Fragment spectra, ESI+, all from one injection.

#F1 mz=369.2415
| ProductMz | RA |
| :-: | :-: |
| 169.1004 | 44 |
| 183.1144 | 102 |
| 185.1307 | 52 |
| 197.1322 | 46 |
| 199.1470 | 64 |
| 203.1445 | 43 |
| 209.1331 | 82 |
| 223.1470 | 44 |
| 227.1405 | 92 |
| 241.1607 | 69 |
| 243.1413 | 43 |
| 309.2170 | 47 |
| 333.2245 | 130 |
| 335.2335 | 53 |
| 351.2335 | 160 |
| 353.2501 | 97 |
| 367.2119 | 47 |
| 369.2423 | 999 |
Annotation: Ion formula C24H33O3+; adduct and structure open. May be an in-source fragment. Retention 257 s.

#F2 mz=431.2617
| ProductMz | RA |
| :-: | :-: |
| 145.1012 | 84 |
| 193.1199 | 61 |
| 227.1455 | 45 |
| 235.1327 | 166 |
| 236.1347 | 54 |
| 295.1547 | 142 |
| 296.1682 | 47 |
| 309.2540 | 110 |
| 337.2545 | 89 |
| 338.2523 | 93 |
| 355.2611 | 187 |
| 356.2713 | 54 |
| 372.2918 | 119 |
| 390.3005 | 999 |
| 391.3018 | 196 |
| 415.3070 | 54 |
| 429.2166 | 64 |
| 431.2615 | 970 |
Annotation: Tentative composition C20H40NaO8+. Another ion of the same compound would help confirm this. Much of the strong signal is not assigned to this ion. Retention 254 s.

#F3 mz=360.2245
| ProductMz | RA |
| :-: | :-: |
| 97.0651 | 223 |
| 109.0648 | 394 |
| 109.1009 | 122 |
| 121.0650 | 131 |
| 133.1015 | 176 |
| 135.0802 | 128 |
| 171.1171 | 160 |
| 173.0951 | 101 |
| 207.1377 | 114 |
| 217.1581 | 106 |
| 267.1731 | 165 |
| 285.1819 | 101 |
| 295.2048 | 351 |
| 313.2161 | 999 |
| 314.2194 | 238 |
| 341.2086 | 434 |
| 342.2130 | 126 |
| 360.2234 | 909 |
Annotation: By mass alone: 135.0802 C9H11O+, 133.1015 C10H13+, 121.0650 C8H9O+, 109.1009 C8H13+, 109.0648 C7H9O+, 97.0651 C6H9O+. No formula scored well. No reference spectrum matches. Retention 257 s.

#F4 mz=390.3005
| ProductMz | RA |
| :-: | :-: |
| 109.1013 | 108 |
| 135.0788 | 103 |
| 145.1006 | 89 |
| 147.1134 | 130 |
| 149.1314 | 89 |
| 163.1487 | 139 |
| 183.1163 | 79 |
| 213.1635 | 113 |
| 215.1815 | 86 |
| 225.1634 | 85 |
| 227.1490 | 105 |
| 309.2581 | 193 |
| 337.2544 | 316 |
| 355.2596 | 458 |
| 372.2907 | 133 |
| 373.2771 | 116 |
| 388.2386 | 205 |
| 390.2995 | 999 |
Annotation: Ion formula C24H40NO3+; adduct and structure open. This scan alone may not settle the call. Retention 250 s.

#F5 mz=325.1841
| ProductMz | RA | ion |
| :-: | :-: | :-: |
| 81.0711 | 89 |  |
| 107.0523 | 92 | C4H11OS+ |
| 117.0686 | 173 | C9H9+ |
| 121.0654 | 118 |  |
| 146.0701 | 89 |  |
| 151.0194 | 92 | C8H7OS+ |
| 171.0096 | 999 | C7H7O3S+ |
| 185.0254 | 853 | C8H9O3S+ |
| 186.0327 | 110 | C8H10O3S+• |
| 199.0432 | 209 |  |
| 209.0614 | 251 | C11H13O2S+ |
| 213.0514 | 131 |  |
| 227.0876 | 99 | C15H15S+ (C3H14O3 lost) |
| 231.0683 | 125 |  |
| 239.2420 | 97 |  |
| 273.1517 | 99 | C14H25O3S+ (C4H4 lost) |
| 275.2461 | 99 |  |
| 323.1888 | 199 |  |
Annotation: Tentative composition C18H29O3S+. This scan alone may not settle the call. Confidence 0.79. Retention 258 s.

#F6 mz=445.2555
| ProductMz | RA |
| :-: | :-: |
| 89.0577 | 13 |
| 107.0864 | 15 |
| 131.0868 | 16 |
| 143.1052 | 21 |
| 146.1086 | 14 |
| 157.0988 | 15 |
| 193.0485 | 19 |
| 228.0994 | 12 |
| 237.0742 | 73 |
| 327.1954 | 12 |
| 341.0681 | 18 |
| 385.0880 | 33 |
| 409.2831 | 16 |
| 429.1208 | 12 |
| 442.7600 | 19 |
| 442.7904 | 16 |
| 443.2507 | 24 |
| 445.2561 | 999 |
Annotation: Tentative composition C24H38NaO6+. Retention 252 s.

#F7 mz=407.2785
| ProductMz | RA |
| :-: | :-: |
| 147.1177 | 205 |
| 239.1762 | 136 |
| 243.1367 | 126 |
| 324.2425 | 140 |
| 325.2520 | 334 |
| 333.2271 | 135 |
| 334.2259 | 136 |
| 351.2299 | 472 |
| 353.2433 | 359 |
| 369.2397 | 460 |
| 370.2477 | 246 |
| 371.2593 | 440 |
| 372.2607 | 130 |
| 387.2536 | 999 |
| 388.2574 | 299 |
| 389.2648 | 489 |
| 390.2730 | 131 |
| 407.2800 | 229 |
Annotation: Likely formula C24H38O5 ([M+H]+, ion C24H39O5+). Retention 258 s.

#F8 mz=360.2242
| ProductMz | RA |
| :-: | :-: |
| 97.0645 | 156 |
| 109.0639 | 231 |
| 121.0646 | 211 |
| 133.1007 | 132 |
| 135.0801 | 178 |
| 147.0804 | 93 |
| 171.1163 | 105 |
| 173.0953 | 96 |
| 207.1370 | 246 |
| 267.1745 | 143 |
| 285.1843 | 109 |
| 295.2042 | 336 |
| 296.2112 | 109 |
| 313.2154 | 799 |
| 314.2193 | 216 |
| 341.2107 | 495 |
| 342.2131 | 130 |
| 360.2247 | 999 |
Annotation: By mass alone: 135.0801 C9H11O+, 133.1007 C10H13+, 121.0646 C8H9O+. No formula scored well. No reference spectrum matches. Retention 257 s.

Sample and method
Species: Homo sapiens
Acquired on: maXis
Study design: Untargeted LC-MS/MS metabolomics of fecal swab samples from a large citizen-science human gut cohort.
Material: feces
Clinical group: unhealthy (not otherwise specified)
Extract: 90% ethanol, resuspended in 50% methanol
Project: AmericanGut3K dataset
